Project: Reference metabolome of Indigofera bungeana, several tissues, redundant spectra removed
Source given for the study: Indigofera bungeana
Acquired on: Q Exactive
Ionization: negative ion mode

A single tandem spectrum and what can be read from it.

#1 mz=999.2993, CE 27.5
**s (> 30 %)** 505.0990 [C23H21O13-]	300.0274 [C15H8O7-•]	271.0247	301.0337
**m (10–30 %)** 255.0296	506.1023	507.1042	272.0284	302.0356	243.0295 [C13H7O5-]
**w (≤ 10 %)** 151.0028	256.0326	178.9976	273.0303	303.0402	449.2029	163.0035	227.0355
Interpretation: Ion formula probably C44H55O26-.
